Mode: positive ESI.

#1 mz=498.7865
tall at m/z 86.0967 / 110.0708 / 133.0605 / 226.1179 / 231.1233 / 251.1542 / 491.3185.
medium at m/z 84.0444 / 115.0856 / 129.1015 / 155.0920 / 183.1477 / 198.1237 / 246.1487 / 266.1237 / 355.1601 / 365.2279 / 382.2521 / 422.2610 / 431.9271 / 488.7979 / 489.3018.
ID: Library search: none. No confident formula. By mass alone: 110.0708 C5H8N3+, 86.0967 C5H12N+, 84.0444 C4H6NO+. RT 3.1 min.

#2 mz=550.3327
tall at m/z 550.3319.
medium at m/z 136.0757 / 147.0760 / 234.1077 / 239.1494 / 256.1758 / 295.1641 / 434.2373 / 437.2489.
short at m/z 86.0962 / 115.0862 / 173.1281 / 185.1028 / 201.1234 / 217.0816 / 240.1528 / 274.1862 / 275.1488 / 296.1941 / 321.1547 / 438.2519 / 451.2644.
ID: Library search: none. No confident formula. By mass alone: 147.0760 C5H11N2O3+, 115.0862 C5H11N2O+, 86.0962 C5H12N+. RT 3.2 min.

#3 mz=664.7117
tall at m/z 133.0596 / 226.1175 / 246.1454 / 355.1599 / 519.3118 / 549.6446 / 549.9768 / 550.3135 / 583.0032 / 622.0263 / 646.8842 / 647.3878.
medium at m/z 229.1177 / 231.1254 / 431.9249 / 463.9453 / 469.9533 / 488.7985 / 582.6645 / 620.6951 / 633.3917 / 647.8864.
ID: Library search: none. No confident formula. RT 3.2 min.

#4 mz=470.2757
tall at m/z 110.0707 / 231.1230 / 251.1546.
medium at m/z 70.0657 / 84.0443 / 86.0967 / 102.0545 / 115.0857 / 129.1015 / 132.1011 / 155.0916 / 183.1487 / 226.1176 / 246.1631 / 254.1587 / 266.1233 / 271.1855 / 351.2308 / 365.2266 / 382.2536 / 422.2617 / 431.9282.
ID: Best ion formula, uncertain: C24H40NO8+. A better scan would help confirm this. RT 3.2 min.

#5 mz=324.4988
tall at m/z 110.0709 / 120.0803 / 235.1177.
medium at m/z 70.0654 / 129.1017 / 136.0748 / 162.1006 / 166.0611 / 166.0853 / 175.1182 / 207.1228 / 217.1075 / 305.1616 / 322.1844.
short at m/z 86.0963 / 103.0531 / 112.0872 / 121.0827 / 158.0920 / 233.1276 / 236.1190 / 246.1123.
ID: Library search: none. No confident formula. By mass alone: 120.0803 C8H10N+, 110.0709 C5H8N3+, 86.0963 C5H12N+, 70.0654 C4H8N+. RT 3.2 min.

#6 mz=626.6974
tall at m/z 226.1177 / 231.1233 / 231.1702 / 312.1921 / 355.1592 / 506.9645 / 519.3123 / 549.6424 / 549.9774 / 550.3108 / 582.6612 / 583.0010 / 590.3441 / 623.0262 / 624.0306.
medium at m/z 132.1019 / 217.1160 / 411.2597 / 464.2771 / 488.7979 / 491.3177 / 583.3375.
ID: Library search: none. No confident formula. RT 3.3 min.

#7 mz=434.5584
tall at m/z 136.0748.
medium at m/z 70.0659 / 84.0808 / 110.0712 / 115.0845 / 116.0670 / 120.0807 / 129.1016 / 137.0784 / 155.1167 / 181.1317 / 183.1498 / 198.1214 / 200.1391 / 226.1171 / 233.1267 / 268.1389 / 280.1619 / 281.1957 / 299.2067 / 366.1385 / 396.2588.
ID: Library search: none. No confident formula. By mass alone: 120.0807 C8H10N+, 110.0712 C5H8N3+, 84.0808 C5H10N+, 70.0659 C4H8N+. RT 3.3 min.

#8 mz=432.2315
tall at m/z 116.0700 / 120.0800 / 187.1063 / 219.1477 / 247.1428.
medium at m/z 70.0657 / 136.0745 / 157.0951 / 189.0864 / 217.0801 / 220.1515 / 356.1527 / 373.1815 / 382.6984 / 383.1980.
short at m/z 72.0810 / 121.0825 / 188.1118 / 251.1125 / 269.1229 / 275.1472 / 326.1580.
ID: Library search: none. No confident formula. By mass alone: 116.0700 C5H10NO2+, 72.0810 C4H10N+, 70.0657 C4H8N+. RT 3.4 min.

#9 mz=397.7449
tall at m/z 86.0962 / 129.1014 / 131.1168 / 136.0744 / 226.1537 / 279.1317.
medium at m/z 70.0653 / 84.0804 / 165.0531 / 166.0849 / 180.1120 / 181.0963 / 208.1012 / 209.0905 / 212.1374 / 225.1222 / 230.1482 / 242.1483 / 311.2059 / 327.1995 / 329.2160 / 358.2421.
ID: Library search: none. No confident formula. By mass alone: 86.0962 C5H12N+, 84.0804 C5H10N+, 70.0653 C4H8N+. RT 3.4 min.

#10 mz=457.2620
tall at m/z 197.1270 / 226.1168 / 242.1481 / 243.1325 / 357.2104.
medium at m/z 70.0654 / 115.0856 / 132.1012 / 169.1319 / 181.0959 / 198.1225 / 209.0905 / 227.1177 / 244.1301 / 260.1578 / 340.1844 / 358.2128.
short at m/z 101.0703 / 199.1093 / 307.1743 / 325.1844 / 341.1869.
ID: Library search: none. No confident formula. By mass alone: 101.0703 C4H9N2O+, 70.0654 C4H8N+. RT 3.4 min.

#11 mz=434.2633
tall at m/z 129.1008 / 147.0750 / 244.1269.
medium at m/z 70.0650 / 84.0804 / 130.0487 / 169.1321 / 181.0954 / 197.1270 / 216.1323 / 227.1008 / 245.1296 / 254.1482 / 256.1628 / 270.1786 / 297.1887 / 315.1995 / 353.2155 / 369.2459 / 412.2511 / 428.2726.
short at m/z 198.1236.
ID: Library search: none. No confident formula. By mass alone: 84.0804 C5H10N+, 70.0650 C4H8N+. RT 3.4 min.

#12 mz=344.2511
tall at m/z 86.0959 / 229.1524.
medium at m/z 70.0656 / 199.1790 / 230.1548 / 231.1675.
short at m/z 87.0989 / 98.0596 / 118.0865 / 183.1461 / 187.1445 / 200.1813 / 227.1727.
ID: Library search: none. No confident formula. By mass alone: 86.0959 C5H12N+, 70.0656 C4H8N+. RT 3.5 min.

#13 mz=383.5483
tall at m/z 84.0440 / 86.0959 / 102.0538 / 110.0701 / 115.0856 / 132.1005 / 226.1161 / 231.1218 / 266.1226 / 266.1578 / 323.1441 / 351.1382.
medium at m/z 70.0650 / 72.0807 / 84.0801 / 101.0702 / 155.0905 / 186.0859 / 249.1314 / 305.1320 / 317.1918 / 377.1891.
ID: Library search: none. No confident formula. By mass alone: 86.0959 C5H12N+, 84.0801 C5H10N+, 84.0440 C4H6NO+, 72.0807 C4H10N+, 70.0650 C4H8N+. RT 3.5 min.

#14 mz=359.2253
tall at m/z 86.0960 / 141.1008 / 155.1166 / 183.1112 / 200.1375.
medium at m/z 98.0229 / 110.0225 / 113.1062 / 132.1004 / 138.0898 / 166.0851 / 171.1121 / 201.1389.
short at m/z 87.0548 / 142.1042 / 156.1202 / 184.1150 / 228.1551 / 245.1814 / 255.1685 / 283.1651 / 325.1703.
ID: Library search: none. No confident formula. By mass alone: 87.0548 C3H7N2O+, 86.0960 C5H12N+. RT 3.5 min.

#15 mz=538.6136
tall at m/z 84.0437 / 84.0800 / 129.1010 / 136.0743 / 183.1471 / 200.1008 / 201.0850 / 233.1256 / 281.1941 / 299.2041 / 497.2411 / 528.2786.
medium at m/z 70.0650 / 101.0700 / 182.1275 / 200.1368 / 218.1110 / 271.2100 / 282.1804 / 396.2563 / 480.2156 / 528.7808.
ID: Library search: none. No confident formula. By mass alone: 84.0437 C4H6NO+, 70.0650 C4H8N+. RT 3.5 min.

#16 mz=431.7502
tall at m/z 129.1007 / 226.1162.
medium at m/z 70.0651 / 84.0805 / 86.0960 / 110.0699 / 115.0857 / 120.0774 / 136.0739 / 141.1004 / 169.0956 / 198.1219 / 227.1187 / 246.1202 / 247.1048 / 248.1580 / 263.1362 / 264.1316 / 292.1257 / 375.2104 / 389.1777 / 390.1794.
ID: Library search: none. No confident formula. By mass alone: 86.0960 C5H12N+, 84.0805 C5H10N+, 70.0651 C4H8N+. RT 3.6 min.

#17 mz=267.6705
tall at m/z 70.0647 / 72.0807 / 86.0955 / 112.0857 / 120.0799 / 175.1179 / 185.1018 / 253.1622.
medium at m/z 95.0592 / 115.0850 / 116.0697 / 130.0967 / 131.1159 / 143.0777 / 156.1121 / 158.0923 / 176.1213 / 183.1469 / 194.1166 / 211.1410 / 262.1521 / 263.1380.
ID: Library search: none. No confident formula. RT 3.6 min.

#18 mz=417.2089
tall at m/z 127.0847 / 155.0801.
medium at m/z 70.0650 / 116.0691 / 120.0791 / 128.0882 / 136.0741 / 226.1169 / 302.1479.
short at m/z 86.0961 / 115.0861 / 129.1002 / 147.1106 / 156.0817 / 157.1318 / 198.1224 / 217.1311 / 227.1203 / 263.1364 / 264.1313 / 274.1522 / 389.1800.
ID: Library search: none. No confident formula. By mass alone: 86.0961 C5H12N+, 70.0650 C4H8N+. RT 3.6 min.

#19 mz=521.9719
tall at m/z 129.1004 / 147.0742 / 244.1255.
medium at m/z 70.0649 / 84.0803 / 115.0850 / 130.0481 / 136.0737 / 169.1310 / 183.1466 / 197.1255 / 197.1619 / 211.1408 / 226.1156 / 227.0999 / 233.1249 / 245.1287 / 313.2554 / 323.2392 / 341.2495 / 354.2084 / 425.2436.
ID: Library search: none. No confident formula. By mass alone: 84.0803 C5H10N+, 70.0649 C4H8N+. RT 3.6 min.

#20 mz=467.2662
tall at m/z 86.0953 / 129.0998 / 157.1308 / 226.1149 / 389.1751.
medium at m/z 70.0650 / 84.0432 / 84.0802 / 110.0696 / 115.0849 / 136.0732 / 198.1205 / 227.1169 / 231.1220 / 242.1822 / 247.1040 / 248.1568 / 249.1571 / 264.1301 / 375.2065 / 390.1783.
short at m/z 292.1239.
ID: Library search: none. No confident formula. By mass alone: 84.0802 C5H10N+, 70.0650 C4H8N+. RT 3.6 min.

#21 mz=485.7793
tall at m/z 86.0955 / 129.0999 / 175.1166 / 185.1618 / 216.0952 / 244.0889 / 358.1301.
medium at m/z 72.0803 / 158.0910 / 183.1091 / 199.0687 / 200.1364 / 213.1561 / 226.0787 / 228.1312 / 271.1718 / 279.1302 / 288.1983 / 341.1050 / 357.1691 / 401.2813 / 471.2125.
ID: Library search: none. No confident formula. By mass alone: 72.0803 C4H10N+. RT 3.7 min.

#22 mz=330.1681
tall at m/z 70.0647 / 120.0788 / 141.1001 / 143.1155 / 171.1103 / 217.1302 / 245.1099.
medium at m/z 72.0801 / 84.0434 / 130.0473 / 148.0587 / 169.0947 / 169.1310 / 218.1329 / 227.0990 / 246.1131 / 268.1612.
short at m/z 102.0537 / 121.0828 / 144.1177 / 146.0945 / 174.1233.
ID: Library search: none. No confident formula. By mass alone: 174.1233 C7H16N3O2+, 72.0801 C4H10N+, 70.0647 C4H8N+. RT 3.7 min.

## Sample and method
Source given for the study: food metagenome
Mass spectrometer: maXis
Extract: ethanol-water (19:1)
Setting: solid material, frozen
Material: Cheese_cow_soft_bloomy
Method: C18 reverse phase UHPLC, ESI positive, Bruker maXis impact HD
Title: GFOP - Food - Beverage - Data set 1
Keywords: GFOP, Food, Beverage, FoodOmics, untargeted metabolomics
